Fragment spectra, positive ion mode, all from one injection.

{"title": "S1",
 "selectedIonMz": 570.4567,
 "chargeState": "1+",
 "peakList": {"81.0698": [95, "C6H9+"], "85.0647": [73, "C5H9O+"], "85.1011": [46, "C6H13+"], "89.0596": [436, "C4H9O2+"], "91.0542": [77, "C7H7+"], "93.0697": [84, "C7H9+"], "95.0854": [127, "C7H11+"], "101.0596": [81, "C5H9O2+"], "105.0698": [71, "C8H9+"], "107.0856": [130, "C8H11+"], "109.1010": [125, "C8H13+"], "119.0853": [94, "C9H11+"], "133.0858": [280, "C6H13O3+"], "133.1013": [89, "C10H13+"], "135.0798": [43, "C9H11O+"], "145.1010": 81, "147.1165": [94, "C11H15+"], "177.1121": [107, "C8H17O4+"], "193.1010": [294, "C15H13+"], "227.2001": [999, "C14H27O2+"], "274.9054": 107, "350.9379": 312}}
Result: C29H64NO9+; most likely C29H60O9 as [M+NH4]+. No structure assigned. Likely class: Organooxygen compounds. A better scan would help confirm this. Estimated probability 0.91. Observed at 11.1 min.
Structure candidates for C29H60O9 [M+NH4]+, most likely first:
CCCCCCCCCCCCCOCCOCCOCCOCCOCCOCCOCCOCCO 21%
CCCCCCCCCCCCOCCOCCOCCOCCOCCOCCOCCOCCOC 4%
CC(C)CCCCCCCCCCOCCOCCOCCOCCOCCOCCOCCOCCO 3%
not listed 72%

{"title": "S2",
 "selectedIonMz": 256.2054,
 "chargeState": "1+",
 "peakList": {"79.0542": [63, "C6H7+ (C12H19N lost)"], "93.0697": [175, "C7H9+ (C11H17N lost)"], "95.0853": 27, "106.0649": [721, "C7H8N+ (C11H18 lost)"], "107.0853": [225, "C8H11+ (C10H15N lost)"], "120.0805": [71, "C8H10N+ (C10H16 lost)"], "121.1009": [256, "C9H13+ (C9H13N lost)"], "135.1165": [43, "C10H15+ (C8H11N lost)"], "148.1117": [40, "C10H14N+ (C8H12 lost)"], "151.1478": [32, "C11H19+ (C7H7N lost)"], "163.1478": [313, "C12H19+ (C6H7N lost)"], "172.1117": [50, "C12H14N+ (C6H12 lost)"], "184.1115": [53, "C13H14N+ (C5H12 lost)"], "186.1273": [50, "C13H16N+ (C5H10 lost)"], "198.1272": [30, "C14H16N+ (C4H10 lost)"], "200.1428": [73, "C14H18N+ (C4H8 lost)"], "212.1428": [31, "C15H18N+ (C3H8 lost)"], "214.1586": [40, "C15H20N+ (C3H6 lost)"], "226.1586": 27, "228.1743": [42, "C16H22N+ (C2H4 lost)"], "254.1898": 38, "256.2054": [999, "precursor"]}}
Result: C18H26N+; most likely C18H25N as [M+H]+. No structure assigned. Estimated probability 0.71. Observed at 11.1 min.
Structure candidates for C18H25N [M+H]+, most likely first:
3,5-diethyl-1-phenyl-2-propyl-2H-pyridine, CCCC1C(CC)=CC(CC)=CN1c1ccccc1 29%
not listed 71%

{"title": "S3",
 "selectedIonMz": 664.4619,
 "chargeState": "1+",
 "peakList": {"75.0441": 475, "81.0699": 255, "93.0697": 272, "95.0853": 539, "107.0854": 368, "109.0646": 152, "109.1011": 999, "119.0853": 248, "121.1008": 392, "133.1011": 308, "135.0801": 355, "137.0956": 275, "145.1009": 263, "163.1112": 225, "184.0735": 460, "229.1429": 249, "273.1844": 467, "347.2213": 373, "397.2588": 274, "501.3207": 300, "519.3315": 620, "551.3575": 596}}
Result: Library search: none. No formula scored well. By mass alone: 163.1112 C11H15O+, 137.0956 C9H13O+, 135.0801 C9H11O+, 133.1011 C10H13+, 121.1008 C9H13+, 119.0853 C9H11+, 109.1011 C8H13+, 109.0646 C7H9O+, 107.0854 C8H11+, 95.0853 C7H11+, 93.0697 C7H9+, 81.0699 C6H9+, 75.0441 C3H7O2+. Observed at 11.0 min.

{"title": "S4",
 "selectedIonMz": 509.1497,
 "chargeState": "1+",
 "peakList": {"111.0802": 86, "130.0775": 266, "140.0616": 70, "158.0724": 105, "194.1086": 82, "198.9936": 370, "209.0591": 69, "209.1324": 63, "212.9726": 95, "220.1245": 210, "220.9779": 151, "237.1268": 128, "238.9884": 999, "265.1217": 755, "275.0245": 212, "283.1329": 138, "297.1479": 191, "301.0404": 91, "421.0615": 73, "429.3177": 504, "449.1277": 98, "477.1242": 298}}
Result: Reads as calcium adduct ion (CaC15H32N3O12Na+). Estimated probability 0.51. Observed at 11.1 min.

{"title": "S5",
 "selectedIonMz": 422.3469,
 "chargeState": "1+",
 "peakList": {"81.0701": [79, "C6H9+"], "85.1011": [59, "C6H13+"], "87.0441": [57, "C4H7O2+"], "89.0596": 122, "93.0698": [70, "C7H9+"], "95.0852": [95, "C7H11+"], "107.0852": [58, "C8H11+"], "109.1010": [105, "C8H13+"], "113.0960": [79, "C7H13O+"], "119.0854": [56, "C9H11+"], "121.1009": [74, "C9H13+"], "127.1115": [999, "C8H15O+"], "133.0853": 84, "133.1008": [68, "C10H13+"], "147.1171": [72, "C11H15+"], "149.0231": 568, "163.0963": [66, "C7H15O4+"], "195.1220": [72, "C8H19O5+"], "255.2311": 53, "277.2153": 250, "294.2417": 74, "309.2414": [157, "C19H33O3+ (C3H15NO3 lost)"]}}
Result: Tentative composition C22H48NO6+. A better scan would help confirm this. Estimated probability 0.61. Observed at 11.1 min.
Structure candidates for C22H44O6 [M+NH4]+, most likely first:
2-[2-[2-(2-dodecoxyethoxy)ethoxy]ethoxy]ethyl acetate, CCCCCCCCCCCCOCCOCCOCCOCCOC(C)=O 12%
methyl 3-[2-[2-(2-dodecoxyethoxy)ethoxy]ethoxy]propanoate, CCCCCCCCCCCCOCCOCCOCCOCCC(=O)OC 8%
not listed 80%

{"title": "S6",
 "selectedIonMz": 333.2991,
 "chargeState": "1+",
 "peakList": {"81.0699": [40, "C6H9+"], "83.0854": [43, "C6H11+"], "85.1011": [429, "C6H13+"], "89.0596": 999, "93.0699": 33, "95.0854": 39, "97.1013": [49, "C7H13+"], "99.1166": 38, "107.0699": [72, "C4H11O3+"], "117.0909": [58, "C6H13O2+"], "121.1007": [46, "C9H13+"], "133.0857": 194, "139.1115": 33, "151.0963": [364, "C6H15O4+ (C13H26 lost)"], "203.1277": 57, "204.1311": 62, "260.1940": 35}}
Result: Tentatively 2-[2-(2-tridecoxyethoxy)ethoxy]ethanol, CCCCCCCCCCCCCOCCOCCOCCO or a related isomer (C19H40O4, [M+H]+). Likely class: Organooxygen compounds. Estimated probability 0.59. Observed at 11.1 min.
Structure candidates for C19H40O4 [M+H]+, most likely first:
2-[2-(2-tridecoxyethoxy)ethoxy]ethanol, CCCCCCCCCCCCCOCCOCCOCCO 59%
2-[2-[2-(11-methyldodecoxy)ethoxy]ethoxy]ethanol, CC(C)CCCCCCCCCCOCCOCCOCCO 4%
not listed 37%

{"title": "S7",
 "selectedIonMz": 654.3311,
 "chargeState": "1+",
 "peakList": {"83.0491": [79, "C5H7O+"], "100.1117": 57, "147.1165": [131, "C11H15+"], "239.0462": [64, "C11H12O4P+"], "337.0229": [384, "C11H15O8P2+"], "393.0857": [187, "C15H23O8P2+"], "469.1164": [134, "C21H27O8P2+ (C12H27N lost)"], "525.1787": [467, "C25H35O8P2+ (C8H19N lost)"], "581.2419": [999, "C29H43O8P2+ (C4H11N lost)"], "626.4543": 30, "637.3040": [777, "C33H51O8P2+ (NH3 lost)"]}}
Result: Tentatively CC(C)(C)c1ccc(OP2(=O)OCC3(CO2)COP(=O)(Oc2ccc(C(C)(C)C)cc2C(C)(C)C)OC3)c(C(C)(C)C)c1 (C33H50O8P2, [M+NH4]+). Likely class: Organic phosphoric acids and derivatives. Estimated probability 0.66. Observed at 11.0 min.
Structure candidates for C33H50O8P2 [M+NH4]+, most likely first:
CC(C)(C)c1ccc(OP2(=O)OCC3(CO2)COP(=O)(Oc2ccc(C(C)(C)C)cc2C(C)(C)C)OC3)c(C(C)(C)C)c1 66%
not listed 34%

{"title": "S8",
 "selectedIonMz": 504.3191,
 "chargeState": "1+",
 "peakList": {"81.0700": 31, "83.0854": 36, "85.1011": [170, "C6H13+"], "89.0596": [945, "C4H9O2+"], "95.0854": 31, "97.1011": [45, "C7H13+"], "107.0854": 31, "109.1010": [42, "C8H13+"], "133.0857": [585, "C6H13O3+"], "151.0963": [48, "C6H15O4+"], "177.1120": [110, "C8H17O4+"], "239.1485": [234, "C10H23O6+"], "257.2474": [86, "C16H33O2+"], "301.2719": 38, "407.3361": [999, "C22H47O6+ (H3NO3S lost)"]}}
Result: [M+NH4]+ of C22H46O9S; probably C12-alkyl-5-ethoxy-sulfate, CCCCCCCCCCCCOCCOCCOCCOCCOCCOS(=O)(=O)O or a near isomer. Likely class: Organic sulfuric acids and derivatives. Estimated probability 0.74. Observed at 11.1 min.
Structure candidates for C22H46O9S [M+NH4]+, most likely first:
C12-alkyl-5-ethoxy-sulfate, CCCCCCCCCCCCOCCOCCOCCOCCOCCOS(=O)(=O)O 74%
not listed 26%

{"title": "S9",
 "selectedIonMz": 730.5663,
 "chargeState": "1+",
 "peakList": {"81.0700": [40, "C6H9+"], "101.0957": [88, "C6H13O+"], "105.0698": [46, "C8H9+"], "115.1116": [591, "C7H15O+"], "117.0909": [362, "C6H13O2+"], "173.1534": [999, "C10H21O2+"], "175.1325": [59, "C9H19O3+"], "184.0730": 63, "203.1435": 36, "221.1531": [43, "C14H21O2+"], "231.1951": [98, "C13H27O3+"], "255.2314": [51, "C16H31O2+"], "447.3463": 56, "730.5641": [315, "precursor"]}}
Result: C37H80NO12+; most likely C37H76O12 as [M+NH4]+. No structure assigned. Likely class: Organooxygen compounds. Estimated probability 0.89. Observed at 11.1 min.
Structure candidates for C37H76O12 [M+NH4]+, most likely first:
CCCCOCC(C)OCC(C)OCC(C)OCC(C)OCC(C)OCC(C)OCC(C)OCC(C)OCC(C)OCC(C)OCC(C)O 38%
CCCCOC(C)COC(C)COC(C)COC(C)COC(C)COC(C)COC(C)COC(C)COC(C)COC(C)COC(C)CO 13%
CCCCOCCCOCCCOCCCOCCCOCCCOCCCOCCCOCCCOCCCOCCCOCCCO 3%
not listed 46%

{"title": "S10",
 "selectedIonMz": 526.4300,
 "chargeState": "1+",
 "peakList": {"76.0394": 371, "81.0698": [154, "C6H9+"], "83.0857": [94, "C6H11+"], "85.1011": [133, "C6H13+"], "89.0596": 999, "93.0698": [91, "C7H9+"], "95.0855": [151, "C7H11+"], "97.1011": [101, "C7H13+"], "107.0853": [102, "C8H11+"], "109.1011": [204, "C8H13+"], "119.0852": [75, "C9H11+"], "121.1008": [181, "C9H13+"], "123.1166": [95, "C9H15+"], "133.0856": 574, "133.1013": [78, "C10H13+"], "135.1163": [115, "C10H15+"], "177.1121": 154, "209.1899": [79, "C14H25O+"], "227.2003": [704, "C14H27O2+"], "284.2202": 160, "327.2010": [103, "C14H31O8+ (C13H29N lost)"], "509.4041": [110, "C27H57O8+ (NH3 lost)"]}}
Result: The ion is C27H60NO8+. Likely class: Organooxygen compounds. A better scan would help confirm this. Estimated probability 0.96. Observed at 11.1 min.

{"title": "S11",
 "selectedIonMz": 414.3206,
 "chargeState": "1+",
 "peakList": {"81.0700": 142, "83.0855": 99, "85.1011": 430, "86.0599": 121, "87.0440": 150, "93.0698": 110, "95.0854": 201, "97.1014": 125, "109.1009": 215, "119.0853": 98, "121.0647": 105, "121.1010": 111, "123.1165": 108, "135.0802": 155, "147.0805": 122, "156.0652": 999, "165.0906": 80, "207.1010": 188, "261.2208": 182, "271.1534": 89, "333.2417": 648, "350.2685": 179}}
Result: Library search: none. Candidate ion formulas, none certain: C23H44NO5+ (95% of fragment height). Under C23H44NO5+: assigned ions: 350.2685 C21H36NO3+, 333.2417 C21H33O3+, 271.1534 C14H23O5+, 207.1010 C12H15O3+, 165.0906 C10H13O2+, 156.0652 C7H10NO3+, 147.0805 C10H11O+, 135.0802 C9H11O+, 123.1165 C9H15+, 121.1010 C9H13+, 121.0647 C8H9O+, 119.0853 C9H11+, 109.1009 C8H13+, 97.1014 C7H13+, 95.0854 C7H11+, 93.0698 C7H9+, 87.0440 C4H7O2+, 86.0599 C4H8NO+, 85.1011 C6H13+, 83.0855 C6H11+, 81.0700 C6H9+. Observed at 11.1 min.

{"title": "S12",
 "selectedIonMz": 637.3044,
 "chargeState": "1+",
 "peakList": {"83.0491": [110, "C5H7O+"], "91.0541": [46, "C7H7+"], "95.0854": [59, "C7H11+"], "101.0596": [40, "C5H9O2+"], "107.0853": [73, "C8H11+"], "109.0647": [51, "C7H9O+"], "109.1011": [50, "C8H13+"], "111.0802": [45, "C7H11O+"], "123.1165": [48, "C9H15+"], "133.1006": [54, "C10H13+"], "135.0798": [45, "C9H11O+"], "135.1169": [40, "C10H15+"], "147.1166": [211, "C11H15+"], "149.0959": [46, "C10H13O+"], "157.1009": [44, "C12H13+"], "159.0799": [46, "C11H11O+"], "165.1277": 40, "337.0214": 407, "393.0838": 224, "469.1181": [152, "C21H27O8P2+ (C12H24 lost)"], "525.1798": [553, "C25H35O8P2+ (C8H16 lost)"], "581.2421": [999, "C29H43O8P2+ (C4H8 lost)"]}}
Result: Tentatively CC(C)(C)c1ccc(OP2(=O)OCC3(CO2)COP(=O)(Oc2ccc(C(C)(C)C)cc2C(C)(C)C)OC3)c(C(C)(C)C)c1 (C33H50O8P2, [M+H]+). Estimated probability 0.62. Observed at 11.0 min.
Structure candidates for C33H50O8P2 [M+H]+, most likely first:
CC(C)(C)c1ccc(OP2(=O)OCC3(CO2)COP(=O)(Oc2ccc(C(C)(C)C)cc2C(C)(C)C)OC3)c(C(C)(C)C)c1 62%
not listed 38%

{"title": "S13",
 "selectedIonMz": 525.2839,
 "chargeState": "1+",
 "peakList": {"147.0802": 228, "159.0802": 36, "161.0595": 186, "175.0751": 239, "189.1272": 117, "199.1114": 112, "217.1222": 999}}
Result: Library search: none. Candidate ion formulas, none certain: C31H41O7+ (95% of fragment height). Under C31H41O7+: fragment formulas: 217.1222 C14H17O2+, 199.1114 C14H15O+, 189.1272 C13H17O+, 175.0751 C11H11O2+, 161.0595 C10H9O2+, 147.0802 C10H11O+. Observed at 11.0 min.

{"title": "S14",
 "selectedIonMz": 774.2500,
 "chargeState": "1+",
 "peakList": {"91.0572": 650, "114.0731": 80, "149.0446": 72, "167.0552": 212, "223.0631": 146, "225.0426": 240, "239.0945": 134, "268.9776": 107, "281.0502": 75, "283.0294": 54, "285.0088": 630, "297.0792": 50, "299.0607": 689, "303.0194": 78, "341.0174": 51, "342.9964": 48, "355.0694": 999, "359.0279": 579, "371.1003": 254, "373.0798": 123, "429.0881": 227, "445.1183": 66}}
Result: Reads as siloxane background ion. Estimated probability 0.95. Observed at 11.1 min.

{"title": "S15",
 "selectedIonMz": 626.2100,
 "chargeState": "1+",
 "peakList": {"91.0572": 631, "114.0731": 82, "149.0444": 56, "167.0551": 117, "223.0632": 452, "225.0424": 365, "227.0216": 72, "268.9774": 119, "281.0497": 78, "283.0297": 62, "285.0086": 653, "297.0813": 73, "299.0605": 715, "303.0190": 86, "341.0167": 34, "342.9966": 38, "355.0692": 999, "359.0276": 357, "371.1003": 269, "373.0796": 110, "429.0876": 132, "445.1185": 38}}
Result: Reads as siloxane background ion. Estimated probability 0.95. Observed at 11.0 min.
